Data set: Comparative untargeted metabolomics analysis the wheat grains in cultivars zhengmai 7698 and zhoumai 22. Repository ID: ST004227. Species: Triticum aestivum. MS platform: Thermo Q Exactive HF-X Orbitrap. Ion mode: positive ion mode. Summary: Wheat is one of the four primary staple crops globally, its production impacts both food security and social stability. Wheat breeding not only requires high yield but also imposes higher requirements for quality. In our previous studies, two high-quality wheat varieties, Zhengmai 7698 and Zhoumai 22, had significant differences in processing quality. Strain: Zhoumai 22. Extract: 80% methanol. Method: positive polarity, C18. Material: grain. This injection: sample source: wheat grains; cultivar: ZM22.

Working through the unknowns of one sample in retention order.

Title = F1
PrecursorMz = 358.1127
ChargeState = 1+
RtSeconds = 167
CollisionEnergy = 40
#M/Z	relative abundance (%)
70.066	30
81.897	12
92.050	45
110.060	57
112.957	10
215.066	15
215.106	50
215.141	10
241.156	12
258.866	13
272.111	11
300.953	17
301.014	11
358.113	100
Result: Small ions: 92.050 C6H6N+, 70.066 C4H8N+. Commonly read as 70.066 (proline immonium), though other structures fit. Tentative formulas, best first: C15H20NO9+ (score 0.61, explains 47%). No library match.

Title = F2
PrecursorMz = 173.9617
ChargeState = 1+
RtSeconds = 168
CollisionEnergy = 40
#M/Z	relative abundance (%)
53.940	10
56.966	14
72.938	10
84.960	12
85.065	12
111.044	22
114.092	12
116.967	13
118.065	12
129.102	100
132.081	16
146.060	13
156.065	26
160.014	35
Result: No formula scored well. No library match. The spectrum may be mixed.

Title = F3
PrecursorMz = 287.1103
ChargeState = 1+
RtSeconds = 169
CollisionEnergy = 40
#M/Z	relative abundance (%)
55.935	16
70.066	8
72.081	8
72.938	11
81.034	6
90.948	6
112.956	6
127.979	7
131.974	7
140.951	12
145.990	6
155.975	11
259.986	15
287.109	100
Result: Small ions: 81.034 C5H5O+, 72.081 C4H10N+, 70.066 C4H8N+. Commonly read as 70.066 (proline immonium), though other structures fit. No formula scored well. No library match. The spectrum may be mixed.

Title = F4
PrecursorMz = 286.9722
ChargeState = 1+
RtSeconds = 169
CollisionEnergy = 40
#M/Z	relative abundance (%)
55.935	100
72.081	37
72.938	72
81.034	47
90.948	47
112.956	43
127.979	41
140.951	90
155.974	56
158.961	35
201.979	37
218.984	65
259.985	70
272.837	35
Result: Reads as inorganic or metal-containing ion. Confidence 0.65. The spectrum may be mixed.

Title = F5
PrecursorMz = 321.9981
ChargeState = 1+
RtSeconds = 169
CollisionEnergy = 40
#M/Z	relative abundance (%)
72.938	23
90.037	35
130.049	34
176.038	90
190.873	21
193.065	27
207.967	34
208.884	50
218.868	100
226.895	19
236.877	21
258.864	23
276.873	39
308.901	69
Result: Reads as inorganic or metal-containing ion. Confidence 0.80. The spectrum may be mixed.

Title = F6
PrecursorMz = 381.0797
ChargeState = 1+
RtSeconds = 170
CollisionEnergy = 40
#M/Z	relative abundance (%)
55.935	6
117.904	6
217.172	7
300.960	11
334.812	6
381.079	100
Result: Reads as inorganic or metal-containing ion. Confidence 0.65.

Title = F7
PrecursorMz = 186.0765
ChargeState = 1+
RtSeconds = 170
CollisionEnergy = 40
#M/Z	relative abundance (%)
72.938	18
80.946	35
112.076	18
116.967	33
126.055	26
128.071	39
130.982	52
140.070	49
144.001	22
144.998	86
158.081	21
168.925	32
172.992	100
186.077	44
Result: Best ion formula, uncertain: C8H12NO4+. The call may need more than this one scan. Much of the strong signal is not assigned to this ion. The spectrum may be mixed.

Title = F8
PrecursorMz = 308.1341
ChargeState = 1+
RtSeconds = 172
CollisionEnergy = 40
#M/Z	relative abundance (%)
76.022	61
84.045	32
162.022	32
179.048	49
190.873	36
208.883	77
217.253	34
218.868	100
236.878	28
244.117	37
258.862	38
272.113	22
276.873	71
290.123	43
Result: Neutral losses: H2O to 290.123. Small ions: 84.045 C4H6NO+. Commonly read as 84.045 (glutamate or glutamine fragment), though other structures fit. No formula scored well. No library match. The spectrum may be mixed.

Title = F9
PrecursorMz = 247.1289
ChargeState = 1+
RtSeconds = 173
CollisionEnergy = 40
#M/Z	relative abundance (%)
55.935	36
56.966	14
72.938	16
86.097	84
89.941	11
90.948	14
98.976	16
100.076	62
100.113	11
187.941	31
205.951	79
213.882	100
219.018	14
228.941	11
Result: Small ions: 100.113 C6H14N+, 100.076 C5H10NO+, 86.097 C5H12N+. Commonly read as 86.097 (leucine or isoleucine immonium), though other structures fit. No formula scored well. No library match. The spectrum may be mixed.

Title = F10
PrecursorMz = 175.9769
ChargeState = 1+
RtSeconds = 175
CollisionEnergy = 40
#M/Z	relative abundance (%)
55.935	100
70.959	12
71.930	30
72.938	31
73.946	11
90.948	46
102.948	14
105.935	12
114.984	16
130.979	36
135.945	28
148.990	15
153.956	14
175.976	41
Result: Reads as inorganic or metal-containing ion. Confidence 0.80.

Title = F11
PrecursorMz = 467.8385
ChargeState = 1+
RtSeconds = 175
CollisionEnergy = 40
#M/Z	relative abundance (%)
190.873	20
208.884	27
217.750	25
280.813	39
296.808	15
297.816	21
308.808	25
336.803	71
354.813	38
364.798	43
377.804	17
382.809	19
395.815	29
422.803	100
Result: Reads as inorganic or metal-containing ion. Confidence 0.80. The spectrum may be mixed.

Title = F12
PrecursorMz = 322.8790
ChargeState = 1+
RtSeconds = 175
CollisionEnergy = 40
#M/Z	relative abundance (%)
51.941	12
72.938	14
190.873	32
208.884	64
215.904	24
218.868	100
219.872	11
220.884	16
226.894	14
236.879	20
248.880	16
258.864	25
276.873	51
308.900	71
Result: Reads as inorganic or metal-containing ion. Confidence 0.80. The spectrum may be mixed.

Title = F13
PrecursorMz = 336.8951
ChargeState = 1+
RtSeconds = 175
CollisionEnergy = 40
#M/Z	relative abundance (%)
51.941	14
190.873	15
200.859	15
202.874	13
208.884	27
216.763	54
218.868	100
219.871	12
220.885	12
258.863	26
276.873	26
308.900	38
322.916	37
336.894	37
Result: Reads as inorganic or metal-containing ion. Confidence 0.80. The spectrum may be mixed.

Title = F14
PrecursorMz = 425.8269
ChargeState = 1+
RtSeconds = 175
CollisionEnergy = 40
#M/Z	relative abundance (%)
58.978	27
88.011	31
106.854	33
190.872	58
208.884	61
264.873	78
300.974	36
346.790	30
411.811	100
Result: Reads as inorganic or metal-containing ion. Confidence 0.65.

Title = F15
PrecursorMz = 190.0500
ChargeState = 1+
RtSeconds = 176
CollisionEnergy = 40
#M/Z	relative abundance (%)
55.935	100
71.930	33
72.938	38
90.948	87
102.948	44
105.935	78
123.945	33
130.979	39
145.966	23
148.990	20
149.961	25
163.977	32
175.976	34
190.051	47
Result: Best ion formula, uncertain: C10H8NO3+. The call may need more than this one scan. Much of the strong signal is not assigned to this ion. The spectrum may be mixed.
